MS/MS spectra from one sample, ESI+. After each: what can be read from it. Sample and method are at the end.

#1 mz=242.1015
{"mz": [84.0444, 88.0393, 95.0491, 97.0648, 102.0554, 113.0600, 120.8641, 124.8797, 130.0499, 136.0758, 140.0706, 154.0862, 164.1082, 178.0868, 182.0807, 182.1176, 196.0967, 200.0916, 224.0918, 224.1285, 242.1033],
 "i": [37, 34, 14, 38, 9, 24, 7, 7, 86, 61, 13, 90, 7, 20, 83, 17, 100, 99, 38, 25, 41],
 "ion": ["C4H6NO+", "C3H6NO2+", "C6H7O+", "C6H9O+", "C4H8NO2+", "C6H9O2+", "", "", "C5H8NO3+", "C8H10NO+", "C7H10NO2+", "C8H12NO2+", "", "C10H12NO2+", "C9H12NO3+", "", "C10H14NO3+", "C9H14NO4+", "C11H14NO4+", "", "C11H16NO5+ (precursor)"]}
Result: Tentatively 2-(hex-5-ynoylamino)pentanedioic acid, C#CCCCC(=O)NC(CCC(=O)O)C(=O)O (C11H15NO5, [M+H]+). Eluted at 512 s.
Candidates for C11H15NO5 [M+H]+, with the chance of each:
  2-(hex-5-ynoylamino)pentanedioic acid, C#CCCCC(=O)NC(CCC(=O)O)C(=O)O 0.62
  other 0.38

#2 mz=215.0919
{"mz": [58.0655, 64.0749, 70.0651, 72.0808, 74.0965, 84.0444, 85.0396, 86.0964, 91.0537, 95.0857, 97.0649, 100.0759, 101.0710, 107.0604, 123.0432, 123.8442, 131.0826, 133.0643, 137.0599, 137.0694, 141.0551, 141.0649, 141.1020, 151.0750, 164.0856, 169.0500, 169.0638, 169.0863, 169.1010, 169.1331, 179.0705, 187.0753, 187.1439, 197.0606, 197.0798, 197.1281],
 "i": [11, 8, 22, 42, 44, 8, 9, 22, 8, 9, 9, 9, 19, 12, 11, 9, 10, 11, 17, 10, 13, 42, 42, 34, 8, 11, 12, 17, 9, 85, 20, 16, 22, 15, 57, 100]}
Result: Precursor loses 2 H2O to 179.0705, CH2O2 to 169.0863, C2H6O to 169.0500, CH2O2 + H2O to 151.0750. By mass alone: 169.0863 C9H13O3+, 141.0551 C7H9O3+, 137.0599 C8H9O2+, 107.0604 C6H7N2+, 97.0649 C6H9O+, 95.0857 C7H11+, 91.0537 C7H7+, 85.0396 C3H5N2O+, 84.0444 C4H6NO+, 72.0808 C4H10N+, 70.0651 C4H8N+, 58.0655 C3H8N+. Possible markers: 70.0651 (proline immonium). Eluted at 512 s.

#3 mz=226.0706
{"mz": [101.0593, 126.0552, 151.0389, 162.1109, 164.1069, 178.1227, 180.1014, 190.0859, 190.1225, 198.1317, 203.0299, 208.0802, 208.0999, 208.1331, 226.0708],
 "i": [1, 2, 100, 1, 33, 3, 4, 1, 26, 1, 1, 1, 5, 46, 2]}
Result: Composition C10H12NO5+; not identified further. Eluted at 513 s.

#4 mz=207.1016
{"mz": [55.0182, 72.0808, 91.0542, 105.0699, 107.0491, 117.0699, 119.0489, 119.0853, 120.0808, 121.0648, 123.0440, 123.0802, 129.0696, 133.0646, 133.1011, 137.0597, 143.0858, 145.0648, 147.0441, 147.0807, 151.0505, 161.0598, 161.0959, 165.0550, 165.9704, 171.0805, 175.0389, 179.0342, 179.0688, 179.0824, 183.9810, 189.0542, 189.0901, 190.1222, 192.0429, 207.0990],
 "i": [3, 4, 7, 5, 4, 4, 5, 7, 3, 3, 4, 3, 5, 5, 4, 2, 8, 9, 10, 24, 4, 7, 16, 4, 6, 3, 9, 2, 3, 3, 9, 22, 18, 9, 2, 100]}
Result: Precursor loses H2O to 189.0901, CH2O2 to 161.0959, C2H4O2 to 147.0807, CH2O2 + H2O to 143.0858. By mass alone: 143.0858 C11H11+, 137.0597 C8H9O2+, 133.1011 C10H13+, 129.0696 C10H9+, 123.0802 C8H11O+, 123.0440 C7H7O2+, 121.0648 C8H9O+, 119.0853 C9H11+, 117.0699 C9H9+, 107.0491 C7H7O+, 105.0699 C8H9+, 91.0542 C7H7+, 72.0808 C4H10N+, 55.0182 C3H3O+. Possible markers: 91.0542 (benzyl or tropylium). Eluted at 513 s.

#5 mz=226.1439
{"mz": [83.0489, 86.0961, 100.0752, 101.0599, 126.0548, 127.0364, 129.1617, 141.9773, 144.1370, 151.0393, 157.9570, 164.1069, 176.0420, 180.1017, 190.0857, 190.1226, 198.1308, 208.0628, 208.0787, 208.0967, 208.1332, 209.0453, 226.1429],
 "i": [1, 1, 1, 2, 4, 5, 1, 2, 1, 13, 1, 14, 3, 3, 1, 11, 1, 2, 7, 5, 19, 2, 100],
 "ion": ["C5H7O+", "C5H12N+", "C5H10NO+", "C5H9O2+", "C6H8NO2+", "", "", "", "", "", "", "C10H14NO+", "", "C10H14NO2+", "", "C12H16NO+", "", "", "", "", "C12H18NO2+", "", "C12H20NO3+ (precursor)"]}
Result: Ion formula probably C12H20NO3+. Eluted at 515 s.

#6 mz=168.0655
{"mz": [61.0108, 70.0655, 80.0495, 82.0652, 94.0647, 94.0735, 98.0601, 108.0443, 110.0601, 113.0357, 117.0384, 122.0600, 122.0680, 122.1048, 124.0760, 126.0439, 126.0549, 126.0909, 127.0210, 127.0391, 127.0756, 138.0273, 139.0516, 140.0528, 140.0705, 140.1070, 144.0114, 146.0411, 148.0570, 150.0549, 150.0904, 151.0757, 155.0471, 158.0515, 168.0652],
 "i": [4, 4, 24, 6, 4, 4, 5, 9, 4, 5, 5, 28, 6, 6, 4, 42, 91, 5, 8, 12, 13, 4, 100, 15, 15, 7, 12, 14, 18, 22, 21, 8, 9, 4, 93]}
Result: Composition C8H10NO3+; not identified further. May be an in-source fragment. Eluted at 515 s.

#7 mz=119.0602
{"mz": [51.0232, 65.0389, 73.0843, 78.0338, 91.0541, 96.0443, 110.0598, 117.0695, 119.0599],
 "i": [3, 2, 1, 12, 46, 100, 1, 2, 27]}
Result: Composition C7H7N2+; not identified further. Eluted at 520 s.

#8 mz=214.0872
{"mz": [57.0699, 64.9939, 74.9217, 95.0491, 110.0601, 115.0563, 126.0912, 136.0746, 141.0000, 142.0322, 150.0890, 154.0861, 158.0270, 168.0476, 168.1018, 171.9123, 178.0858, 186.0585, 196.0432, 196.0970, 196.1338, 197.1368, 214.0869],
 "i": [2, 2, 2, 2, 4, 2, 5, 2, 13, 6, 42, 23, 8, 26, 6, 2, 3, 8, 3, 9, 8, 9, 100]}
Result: Ion formula probably C8H17NNaO2S+. Another ion of the same compound would help confirm this. Eluted at 521 s.

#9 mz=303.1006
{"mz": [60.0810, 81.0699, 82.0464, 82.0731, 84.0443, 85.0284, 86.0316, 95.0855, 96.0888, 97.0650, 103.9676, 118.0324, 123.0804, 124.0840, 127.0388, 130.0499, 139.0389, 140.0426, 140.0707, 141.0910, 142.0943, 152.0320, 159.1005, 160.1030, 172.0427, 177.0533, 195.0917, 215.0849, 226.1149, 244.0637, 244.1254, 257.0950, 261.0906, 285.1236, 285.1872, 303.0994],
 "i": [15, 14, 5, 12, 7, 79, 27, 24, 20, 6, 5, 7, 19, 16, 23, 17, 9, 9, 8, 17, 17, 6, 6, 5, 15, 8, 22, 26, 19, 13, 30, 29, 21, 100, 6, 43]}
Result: Precursor loses C2H2O to 261.0906, CH2O2 to 257.0950. By mass alone: 141.0910 C8H13O2+, 140.0707 C7H10NO2+, 139.0389 C7H7O3+, 130.0499 C5H8NO3+, 127.0388 C6H7O3+, 123.0804 C8H11O+, 97.0650 C6H9O+, 95.0855 C7H11+, 85.0284 C4H5O2+, 84.0443 C4H6NO+, 81.0699 C6H9+, 60.0810 C3H10N+. Possible markers: 85.0284 (the acylcarnitine marker). Eluted at 525 s.

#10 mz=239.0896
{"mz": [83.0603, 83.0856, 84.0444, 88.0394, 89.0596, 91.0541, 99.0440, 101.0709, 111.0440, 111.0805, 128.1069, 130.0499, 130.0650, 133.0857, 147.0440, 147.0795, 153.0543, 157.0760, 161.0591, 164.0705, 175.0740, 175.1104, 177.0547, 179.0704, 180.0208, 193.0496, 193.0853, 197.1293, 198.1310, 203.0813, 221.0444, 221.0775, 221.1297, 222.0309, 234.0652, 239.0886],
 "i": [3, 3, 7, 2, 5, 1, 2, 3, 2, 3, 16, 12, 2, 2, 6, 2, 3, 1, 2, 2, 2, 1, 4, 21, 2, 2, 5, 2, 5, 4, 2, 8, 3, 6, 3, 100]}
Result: Precursor loses CH2O2 to 193.0853. By mass alone: 157.0760 C10H9N2+, 153.0543 C8H9O3+, 133.0857 C6H13O3+, 130.0650 C9H8N+, 130.0499 C5H8NO3+, 111.0805 C7H11O+, 111.0440 C6H7O2+, 101.0709 C4H9N2O+, 99.0440 C5H7O2+, 91.0541 C7H7+, 89.0596 C4H9O2+, 88.0394 C3H6NO2+, 84.0444 C4H6NO+, 83.0856 C6H11+, 83.0603 C4H7N2+. Possible markers: 89.0596 (polyethylene glycol unit), 84.0444 (glutamate or glutamine fragment). Eluted at 528 s.

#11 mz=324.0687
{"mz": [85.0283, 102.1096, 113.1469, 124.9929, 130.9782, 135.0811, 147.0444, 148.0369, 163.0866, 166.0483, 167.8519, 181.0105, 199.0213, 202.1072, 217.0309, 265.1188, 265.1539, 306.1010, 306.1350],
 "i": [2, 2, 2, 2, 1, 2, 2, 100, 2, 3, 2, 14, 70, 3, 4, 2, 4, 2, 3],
 "ion": ["", "", "", "", "", "", "", "C6H7NNaO2+", "", "", "", "C6H6NaO5+", "C6H8NaO6+", "", "", "", "", "", ""]}
Result: Ion C12H15NNaO8+, likely [M+Na]+ of C12H15NO8; structure open. Eluted at 530 s.

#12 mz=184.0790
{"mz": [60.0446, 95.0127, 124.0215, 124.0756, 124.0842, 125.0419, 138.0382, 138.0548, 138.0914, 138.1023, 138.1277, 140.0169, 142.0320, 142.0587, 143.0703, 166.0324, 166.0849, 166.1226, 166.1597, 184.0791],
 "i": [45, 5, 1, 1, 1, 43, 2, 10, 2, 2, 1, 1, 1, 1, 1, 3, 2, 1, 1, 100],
 "ion": ["C2H6NO+", "", "", "", "", "C7H9S+", "", "", "C8H12NO+", "", "", "", "", "", "", "", "", "", "", "C9H14NOS+ (precursor)"]}
Result: Ion C9H14NOS+, likely [M+H]+ of C9H13NOS; structure open. Eluted at 532 s.
Candidates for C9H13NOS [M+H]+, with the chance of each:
  N-(2-thiophen-2-ylpropan-2-yl)acetamide, CC(=O)NC(C)(C)c1cccs1 0.10
  other 0.90

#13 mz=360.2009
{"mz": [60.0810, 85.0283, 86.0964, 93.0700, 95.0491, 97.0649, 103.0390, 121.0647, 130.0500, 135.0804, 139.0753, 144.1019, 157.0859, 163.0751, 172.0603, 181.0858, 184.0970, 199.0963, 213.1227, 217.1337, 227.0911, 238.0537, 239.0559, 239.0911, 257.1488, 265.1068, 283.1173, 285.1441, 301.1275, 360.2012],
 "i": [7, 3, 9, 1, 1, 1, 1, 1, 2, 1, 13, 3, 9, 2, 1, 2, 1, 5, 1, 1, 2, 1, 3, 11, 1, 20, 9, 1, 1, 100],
 "ion": ["C3H10N+", "C4H5O2+", "C5H12N+", "", "", "C6H9O+", "", "", "C5H8NO3+", "C9H11O+", "C8H11O2+", "C7H14NO2+", "C8H13O3+", "C10H11O2+", "C7H10NO4+", "C10H13O3+", "", "C10H15O4+", "", "", "C11H15O5+", "", "", "", "", "C14H17O5+", "C14H19O6+", "", "C14H21O7+", "C17H30NO7+ (precursor)"]}
Result: Ion C17H30NO7+, likely [M+H]+ of C17H29NO7; structure open. Likely class: Fatty Acyls. Eluted at 534 s.

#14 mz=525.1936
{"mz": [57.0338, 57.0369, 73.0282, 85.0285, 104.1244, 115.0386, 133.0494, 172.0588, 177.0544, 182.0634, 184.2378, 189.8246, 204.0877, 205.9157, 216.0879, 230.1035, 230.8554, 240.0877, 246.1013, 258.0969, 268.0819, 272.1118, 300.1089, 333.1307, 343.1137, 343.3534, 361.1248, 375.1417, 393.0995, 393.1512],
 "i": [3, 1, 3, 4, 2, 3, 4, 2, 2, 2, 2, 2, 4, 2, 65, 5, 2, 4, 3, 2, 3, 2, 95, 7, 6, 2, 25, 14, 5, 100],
 "ion": ["", "", "", "", "", "", "", "", "", "", "", "", "", "", "C10H10N5O+", "C11H12N5O+", "", "C12H10N5O+", "", "", "", "", "C14H14N5O3+", "C14H17N6O4+", "", "", "", "C16H19N6O5+", "C11H17N6O10+", "C16H21N6O6+"]}
Result: Tentatively COC(=O)NC(C(=O)OC)C(O)Cc1c(C)nc2n(C)c3c(ncn3C3OC(CO)C(O)C3O)c(=O)n12 (C21H28N6O10, [M+H]+). Likely class: Purine nucleosides. Eluted at 534 s.
Candidates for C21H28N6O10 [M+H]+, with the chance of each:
  COC(=O)NC(C(=O)OC)C(O)Cc1c(C)nc2n(C)c3c(ncn3C3OC(CO)C(O)C3O)c(=O)n12 0.58
  other 0.42

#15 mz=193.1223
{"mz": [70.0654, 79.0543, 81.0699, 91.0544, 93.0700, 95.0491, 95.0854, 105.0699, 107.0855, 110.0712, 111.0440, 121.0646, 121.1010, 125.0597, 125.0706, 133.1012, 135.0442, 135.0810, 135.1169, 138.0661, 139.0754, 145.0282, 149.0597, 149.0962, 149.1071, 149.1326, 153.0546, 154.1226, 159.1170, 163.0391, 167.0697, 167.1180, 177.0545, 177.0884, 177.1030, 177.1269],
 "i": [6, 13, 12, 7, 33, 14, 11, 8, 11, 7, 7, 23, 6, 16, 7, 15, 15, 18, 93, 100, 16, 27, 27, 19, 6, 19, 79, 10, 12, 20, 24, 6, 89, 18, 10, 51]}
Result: Ion formula probably C12H17O2+. Eluted at 535 s.

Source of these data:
Organism or sample type: Homo sapiens
This injection: method: LC-MS/MS positive, data-dependent MS2 setting IE1; material: urine; treatment: smokers
Dataset: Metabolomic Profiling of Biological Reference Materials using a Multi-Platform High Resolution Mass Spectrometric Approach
Keywords: Metabolomics, Biofluid
